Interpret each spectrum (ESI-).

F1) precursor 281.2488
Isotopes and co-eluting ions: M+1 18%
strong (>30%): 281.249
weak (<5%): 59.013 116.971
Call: Tentative composition C18H33O2-. A better scan would help confirm this. RT 692 s. CE 40.

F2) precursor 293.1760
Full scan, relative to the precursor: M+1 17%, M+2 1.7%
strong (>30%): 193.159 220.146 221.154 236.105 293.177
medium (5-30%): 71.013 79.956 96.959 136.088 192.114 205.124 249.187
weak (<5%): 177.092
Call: Tentative formulas, best first: C17H25O4- 0.91. Under C17H25O4-: fragment formulas: 249.187 C16H25O2-, 221.154 C14H21O2-, 205.124 C13H17O2-, 193.159 C13H21O-, 177.092 C11H13O2-. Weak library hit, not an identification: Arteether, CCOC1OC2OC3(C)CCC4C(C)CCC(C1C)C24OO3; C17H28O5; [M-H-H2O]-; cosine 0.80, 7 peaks. RT 692 s. CE 40.

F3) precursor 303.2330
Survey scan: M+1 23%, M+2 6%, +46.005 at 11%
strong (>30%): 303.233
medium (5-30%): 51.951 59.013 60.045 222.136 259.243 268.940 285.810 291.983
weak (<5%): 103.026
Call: Tentative composition C20H31O2-. A better scan would help confirm this. RT 692 s. CE 40.

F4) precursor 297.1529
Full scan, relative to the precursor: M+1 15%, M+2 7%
strong (>30%): 183.011 [C8H7O3S-] 297.153 [C16H25O3S- precursor]
weak (<5%): 73.035 103.979 184.018 184.130 197.027 [C9H9O3S-] 212.091
Call: Tentative composition C16H25O3S-. A better scan would help confirm this. RT 692 s. CE 40.
Ranked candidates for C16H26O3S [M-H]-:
0.15 4-decan-3-ylbenzenesulfonic acid, CCCCCCCC(CC)c1ccc(S(=O)(=O)O)cc1
0.03 4-(7-methylnonan-3-yl)benzenesulfonic acid, CCC(C)CCCC(CC)c1ccc(S(=O)(=O)O)cc1
0.82 other

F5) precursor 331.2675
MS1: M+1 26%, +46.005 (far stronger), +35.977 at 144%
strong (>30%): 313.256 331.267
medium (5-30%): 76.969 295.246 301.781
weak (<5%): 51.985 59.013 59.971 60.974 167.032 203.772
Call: Precursor loses H2O to 313.256, 2 H2O to 295.246. Tentative formulas, best first: C19H39O2S- 0.47. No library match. RT 693 s. CE 40.

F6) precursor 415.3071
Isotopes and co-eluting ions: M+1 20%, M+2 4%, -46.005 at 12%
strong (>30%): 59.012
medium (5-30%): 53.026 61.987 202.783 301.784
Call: Tentative composition C23H43O6-. A better scan would help confirm this. RT 692 s. CE 40.

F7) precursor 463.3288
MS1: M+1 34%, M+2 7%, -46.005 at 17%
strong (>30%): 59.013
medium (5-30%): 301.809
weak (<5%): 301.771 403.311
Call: Tentative composition C24H47O8-. A better scan would help confirm this. RT 689 s. CE 40.

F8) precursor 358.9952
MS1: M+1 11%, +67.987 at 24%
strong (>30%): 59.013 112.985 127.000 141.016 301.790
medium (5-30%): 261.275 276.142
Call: Probably not a sample metabolite as such: salt cluster ion, C8H9O8F3Na3-. RT 689 s. CE 40.

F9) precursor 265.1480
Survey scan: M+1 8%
strong (>30%): 96.959 [HO4S-] 265.148 [C12H25O4S- precursor]
Call: Tentative composition C12H25O4S-. RT 692 s. CE 40.
Ranked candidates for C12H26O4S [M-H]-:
0.30 Dodecyl sulfate, CCCCCCCCCCCCOS(=O)(=O)O
0.70 other

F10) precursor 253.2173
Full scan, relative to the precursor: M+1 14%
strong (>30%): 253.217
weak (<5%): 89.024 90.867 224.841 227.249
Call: Tentative composition C16H29O2-. RT 690 s. CE 40.

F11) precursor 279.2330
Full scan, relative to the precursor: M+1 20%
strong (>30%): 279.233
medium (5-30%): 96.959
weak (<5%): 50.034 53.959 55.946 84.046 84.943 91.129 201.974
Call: Tentative composition C18H31O2-. RT 691 s. CE 40.

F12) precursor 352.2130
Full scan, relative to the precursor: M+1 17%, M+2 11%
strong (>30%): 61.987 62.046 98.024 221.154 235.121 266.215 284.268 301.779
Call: Tentative composition C19H30NO5-. A better scan would help confirm this. RT 690 s. CE 40.

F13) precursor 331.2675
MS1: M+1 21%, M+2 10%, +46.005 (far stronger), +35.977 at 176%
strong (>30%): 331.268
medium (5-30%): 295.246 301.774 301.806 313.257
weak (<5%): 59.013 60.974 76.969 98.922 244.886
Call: Precursor loses H2O to 313.257, 2 H2O to 295.246. Tentative formulas, best first: C19H39O2S- 0.71. Top candidate: [M-H]- of C19H40O2S. Under C19H39O2S-: fragments: 313.257 C19H37OS-, 295.246 C19H35S-. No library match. RT 689 s. CE 40.

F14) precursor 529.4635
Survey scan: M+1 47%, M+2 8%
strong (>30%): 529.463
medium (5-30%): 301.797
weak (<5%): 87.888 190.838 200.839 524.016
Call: Tentative composition C35H61O3-. A better scan would help confirm this. RT 689 s. CE 40.

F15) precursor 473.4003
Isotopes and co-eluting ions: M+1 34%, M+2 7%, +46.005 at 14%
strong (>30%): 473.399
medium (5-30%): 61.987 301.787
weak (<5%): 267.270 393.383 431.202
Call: Tentative composition C31H53O3-. RT 693 s. CE 40.

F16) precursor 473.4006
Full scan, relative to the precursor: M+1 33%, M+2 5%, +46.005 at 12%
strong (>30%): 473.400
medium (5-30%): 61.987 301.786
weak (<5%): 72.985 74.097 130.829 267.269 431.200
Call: Tentative composition C31H53O3-. A better scan would help confirm this. RT 689 s. CE 40.

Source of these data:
Organism or sample type: Homo sapiens; Rickettsia parkeri
Mass spectrometer: Thermo Q Exactive HF hybrid Orbitrap
Study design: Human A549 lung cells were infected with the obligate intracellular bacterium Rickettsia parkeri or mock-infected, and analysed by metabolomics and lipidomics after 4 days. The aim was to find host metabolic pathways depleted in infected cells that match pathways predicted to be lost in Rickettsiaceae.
Sample: material: A549 cells; treatment: Rickettsia parkeri infection; time: 4 days; strain: A549
Dataset: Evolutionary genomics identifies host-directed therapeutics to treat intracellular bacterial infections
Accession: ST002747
